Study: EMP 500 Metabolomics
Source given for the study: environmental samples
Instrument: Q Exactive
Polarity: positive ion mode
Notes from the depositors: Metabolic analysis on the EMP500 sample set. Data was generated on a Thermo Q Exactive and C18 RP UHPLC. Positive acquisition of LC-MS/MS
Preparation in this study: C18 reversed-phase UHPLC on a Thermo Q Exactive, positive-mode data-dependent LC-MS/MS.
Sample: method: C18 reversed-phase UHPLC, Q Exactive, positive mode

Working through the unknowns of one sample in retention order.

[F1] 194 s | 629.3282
81.0700 45 C6H9+
102.0911 87 C5H12NO+
123.1168 232 C9H15+
202.1069 40 C9H16NO4+
203.0551 261 C8H11O6+
260.1128 999 C11H18NO6+
629.3282 110 precursor
Which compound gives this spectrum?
Tentative composition C30H49N2O12+. Estimated probability 0.70.

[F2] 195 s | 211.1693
55.0547 320 C4H7+
67.0546 357 C5H7+
81.0336 999 C5H5O+
81.0700 544 C6H9+
83.0493 311 C5H7O+
83.0857 723 C6H11+
91.0543 324 C7H7+
95.0491 379 C6H7O+
95.0855 716 C7H11+
109.1012 354 C8H13+
119.0856 417
133.1010 360 C10H13+
175.1481 334 C13H19+
193.1225 737
Annotation?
Ion C13H23O2+, likely [M+H]+ of C13H22O2; structure open. Estimated probability 0.79.

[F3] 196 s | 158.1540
55.9349 21
57.0704 107 C4H9+
76.9282 17
102.0914 409 C5H12NO+
125.0026 32
128.9508 20
158.1541 999 precursor
Best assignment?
The ion is C9H20NO+. This scan alone may not settle the call. Estimated probability 0.98.

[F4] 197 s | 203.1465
55.0547 113 C4H7+
57.0704 70 C4H9+
62.9903 61 CH3OS+
69.0702 218 C5H9+
71.0859 81 C5H11+
77.0058 184 C2H5OS+
81.0700 48 C6H9+
83.0857 183 C6H11+
91.0213 94 C3H7OS+
95.0856 72 C7H11+
97.1013 276 C7H13+
105.0370 76 C4H9OS+
111.1170 68 C8H15+
203.1466 999 precursor
Identity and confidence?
Ion C11H23OS+, likely [M+H]+ of C11H22OS; structure open. Estimated probability 0.76.

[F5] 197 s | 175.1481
74.9313 244
81.0700 109 C6H9+
87.0440 113
91.0542 113 C7H7+
92.9002 145
93.0699 124 C7H9+
105.0702 168 C8H9+
119.0858 282 C9H11+
125.0024 112
133.1012 324 C10H13+
133.9272 143
147.1167 174 C11H15+
151.9377 461
175.1482 999 precursor
Identity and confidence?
Tentative composition C13H19+. Estimated probability 0.90.

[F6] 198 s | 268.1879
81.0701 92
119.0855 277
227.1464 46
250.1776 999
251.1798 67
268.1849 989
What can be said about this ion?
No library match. Formula candidates: C10H26N3O5+ (61% of fragment height). Mass differences fit H2O to 250.1776.

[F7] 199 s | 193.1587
58.0656 333
67.0546 90 C5H7+
81.0701 159 C6H9+
93.0700 110 C7H9+
95.0856 289 C7H11+
107.0855 115 C8H11+
109.1012 172 C8H13+
119.0857 176 C9H11+
133.1013 230 C10H13+
135.0441 999
147.1172 94 C11H15+
149.1329 86 C11H17+
175.1483 528 C13H19+
193.1588 605 precursor
What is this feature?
Ion C13H21O+, likely [M+H]+ of C13H20O; structure open. Estimated probability 0.81.

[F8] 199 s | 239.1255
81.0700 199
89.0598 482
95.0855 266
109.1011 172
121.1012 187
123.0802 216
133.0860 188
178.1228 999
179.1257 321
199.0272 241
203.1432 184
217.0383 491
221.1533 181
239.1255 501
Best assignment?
Tentative composition C11H20NaO4+. The call may need more than this one scan.

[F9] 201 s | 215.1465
57.0704 35 C4H9+
69.0703 42 C5H9+
77.0058 93 C2H5OS+
81.0701 81 C6H9+
83.0857 88 C6H11+
91.0214 31 C3H7OS+
95.0856 149 C7H11+
109.1013 176 C8H13+
123.1167 46 C9H15+
137.0233 80
151.9381 38
159.0204 33
165.1638 46 C12H21+
215.1467 999 precursor
Identity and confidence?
Tentative composition C12H23OS+. Estimated probability 0.65.

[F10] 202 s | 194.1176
57.0704 34 C4H9+
58.0656 183 C3H8N+
89.0598 28
107.0494 31 C7H7O+
109.1014 40 C8H13+
135.0441 565 C8H7O2+
149.1326 27
194.1177 999 precursor
What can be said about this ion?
Ion C11H16NO2+, likely [M]+ of C11H16NO2; structure open. Estimated probability 0.80.
Structure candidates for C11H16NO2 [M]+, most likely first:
(4-carboxyphenyl)methyl-trimethylazanium, C[N+](C)(C)Cc1ccc(C(=O)O)cc1, p=0.46
something else, p=0.54

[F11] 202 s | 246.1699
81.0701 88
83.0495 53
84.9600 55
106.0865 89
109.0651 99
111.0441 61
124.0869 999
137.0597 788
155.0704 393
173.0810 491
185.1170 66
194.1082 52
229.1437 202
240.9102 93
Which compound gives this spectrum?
Ion C12H24NO4+, likely [M+NH4]+ of C12H20O4; structure open.

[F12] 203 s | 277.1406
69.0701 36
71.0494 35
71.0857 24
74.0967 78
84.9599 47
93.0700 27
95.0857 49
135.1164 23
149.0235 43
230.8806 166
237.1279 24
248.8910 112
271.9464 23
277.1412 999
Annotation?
Tentative composition C14H22NaO4+. This scan alone may not settle the call.

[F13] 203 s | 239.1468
67.0546 54 C5H7+
81.0701 147 C6H9+
83.0855 50 C6H11+
89.0599 98
93.0699 77 C7H9+
95.0856 307 C7H11+
107.0855 52 C8H11+
109.1014 96 C8H13+
121.1013 99 C9H13+
155.0701 44
187.1481 46 C14H19+
189.1634 61 C14H21+
223.1687 46
239.1464 999 precursor
Identity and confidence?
Ion C14H23OS+, likely [M+H]+ of C14H22OS; structure open. This scan alone may not settle the call. Estimated probability 0.73.

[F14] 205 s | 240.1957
81.0701 499 C6H9+
89.0599 717
93.0698 322 C7H9+
95.0855 898 C7H11+
107.0858 463 C8H11+
109.1016 506 C8H13+
121.1014 416 C9H13+
123.0806 370 C8H11O+
135.1167 524 C10H15+
163.1123 619 C11H15O+
163.1484 427 C12H19+
177.1640 578 C13H21+
223.1696 672 C14H23O2+
227.1278 999
Best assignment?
Ion C14H26NO2+, likely [M+NH4]+ of C14H22O2; structure open. Estimated probability 0.93.

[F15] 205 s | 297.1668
57.0705 30 C4H9+
67.0546 36 C5H7+
81.0701 32 C6H9+
95.0856 86 C7H11+
109.1013 29 C8H13+
121.1012 37 C9H13+
133.0648 346 C9H9O+
136.0063 21
140.1445 37
158.9279 32
195.1385 21 C12H19O2+
232.9281 106
250.9393 77
297.1667 999 precursor
Best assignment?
Tentative composition C14H26NaO5+. This scan alone may not settle the call. Estimated probability 0.70.

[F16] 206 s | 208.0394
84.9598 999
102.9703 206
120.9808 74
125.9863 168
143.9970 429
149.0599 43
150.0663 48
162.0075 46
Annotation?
Likely calcium adduct ion: CaC7H10N3O2+. Estimated probability 0.80.

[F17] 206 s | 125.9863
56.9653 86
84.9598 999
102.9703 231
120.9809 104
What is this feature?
Likely calcium adduct ion: CaC3H4NO2+. Estimated probability 0.65.

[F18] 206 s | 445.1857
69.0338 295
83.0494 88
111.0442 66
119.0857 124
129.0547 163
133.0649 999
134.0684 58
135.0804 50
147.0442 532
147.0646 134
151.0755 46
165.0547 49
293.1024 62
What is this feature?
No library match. Formula candidates: C24H29O8+ (93% of fragment height). If C24H29O8+: main product ions: 293.1024 C15H17O6+, 165.0547 C9H9O3+, 151.0755 C9H11O2+, 147.0646 C6H11O4+, 147.0442 C9H7O2+, 135.0804 C9H11O+, 133.0649 C9H9O+, 129.0547 C6H9O3+, 119.0857 C9H11+, 111.0442 C6H7O2+, 83.0494 C5H7O+, 69.0338 C4H5O+.

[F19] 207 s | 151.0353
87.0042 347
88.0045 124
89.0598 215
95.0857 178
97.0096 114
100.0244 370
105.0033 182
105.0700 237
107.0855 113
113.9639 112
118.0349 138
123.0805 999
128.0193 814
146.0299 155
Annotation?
Likely magnesium adduct ion: MgC5H7N2O2+. This scan alone may not settle the call. Estimated probability 0.77.

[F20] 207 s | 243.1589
79.0545 77 C6H7+
81.0701 138 C6H9+
95.0856 213 C7H11+
105.0700 152 C8H9+
123.0805 999 C8H11O+
124.0838 42
133.0647 50 C9H9O+
141.0910 147 C8H13O2+
151.0755 989
152.0791 49
169.0860 229 C9H13O3+
175.0155 182
187.0966 148 C9H15O4+
225.1481 57 C13H21O3+
Best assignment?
Ion C13H23O4+, likely [M+H]+ of C13H22O4; structure open. Estimated probability 0.89.

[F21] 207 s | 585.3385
81.0701 84 C6H9+
84.0810 72 C5H10N+
102.0912 80 C5H12NO+
123.1168 270 C9H15+
159.0650 234 C7H11O4+
202.1086 92
216.1232 999 C10H18NO4+
217.1257 54
371.2163 103 C18H31N2O6+
585.3394 87 precursor
What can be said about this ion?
Tentative composition C29H49N2O10+. Estimated probability 0.58.

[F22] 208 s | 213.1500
57.0704 999 C4H9+
83.0855 76 C6H11+
88.0758 76
109.1009 47 C8H13+
127.0755 733 C7H11O2+
131.9300 206
139.0756 103 C8H11O2+
149.9406 439
195.1382 402 C12H19O2+
Which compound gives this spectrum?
Ion C12H21O3+, likely [M+H]+ of C12H20O3; structure open. Estimated probability 0.88.

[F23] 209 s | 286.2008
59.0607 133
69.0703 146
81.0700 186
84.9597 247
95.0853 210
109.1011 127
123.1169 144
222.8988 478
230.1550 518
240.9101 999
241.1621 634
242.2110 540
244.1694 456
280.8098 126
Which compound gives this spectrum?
Tentative composition C15H28NO4+.

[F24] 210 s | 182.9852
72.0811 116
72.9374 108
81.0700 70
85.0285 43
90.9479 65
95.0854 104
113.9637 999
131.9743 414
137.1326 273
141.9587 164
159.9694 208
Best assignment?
Likely inorganic or metal-containing ion. Estimated probability 0.80.

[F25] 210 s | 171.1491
69.0702 275 C5H9+
72.0447 550 C3H6NO+
83.0858 268 C6H11+
88.9527 480
89.0710 822 C3H9N2O+
100.1121 660 C6H14N+
106.9632 109
113.1076 131 C6H13N2+
125.9609 115
130.0613 198
130.9665 195
142.1466 484
148.9771 461
171.1495 999 precursor
What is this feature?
Ion C9H19N2O+, likely [M+H]+ of C9H18N2O; structure open. Estimated probability 0.89.
Structure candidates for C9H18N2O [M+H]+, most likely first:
3-Cyclohexyl-1,1-dimethylurea, CN(C)C(=O)NC1CCCCC1, p=0.32
1-Cyclohexyl-3-ethylurea, CCNC(=O)NC1CCCCC1, p=0.04
something else, p=0.64

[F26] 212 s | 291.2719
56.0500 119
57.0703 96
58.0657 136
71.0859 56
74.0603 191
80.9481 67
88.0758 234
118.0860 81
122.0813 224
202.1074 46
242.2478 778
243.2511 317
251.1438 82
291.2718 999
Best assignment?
Tentative composition C16H36NO3+. What was isolated is the M+1 isotope of that ion. Estimated probability 0.79.

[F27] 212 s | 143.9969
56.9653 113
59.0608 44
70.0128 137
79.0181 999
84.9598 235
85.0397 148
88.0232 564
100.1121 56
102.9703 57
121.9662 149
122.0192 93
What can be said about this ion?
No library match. No formula scored well. Small ions: 79.0181 C5H3O+.

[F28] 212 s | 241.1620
67.0546 67 C5H7+
81.0701 55 C6H9+
85.0286 74
93.0701 64 C7H9+
95.0857 108 C7H11+
101.0234 120
109.1012 89 C8H13+
121.0648 176 C8H9O+
139.0757 64
149.0602 68
167.0704 83
185.0810 183
191.1794 58 C14H23+
241.1622 999 precursor
What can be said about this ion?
Ion C14H25OS+, likely [M+H]+ of C14H24OS; structure open. This scan alone may not settle the call. Estimated probability 0.82.

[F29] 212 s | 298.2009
55.0549 59 C4H7+
57.0705 99 C4H9+
59.0610 92
69.0704 59 C5H9+
81.0703 88 C6H9+
83.0858 56 C6H11+
87.0442 58 C4H7O2+
95.0858 116 C7H11+
119.0854 52 C9H11+
123.1171 62 C9H15+
133.0650 999 C9H9O+
134.0680 384
232.9087 50
253.1623 390
Best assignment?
Tentative composition C16H28NO4+. Estimated probability 0.63.
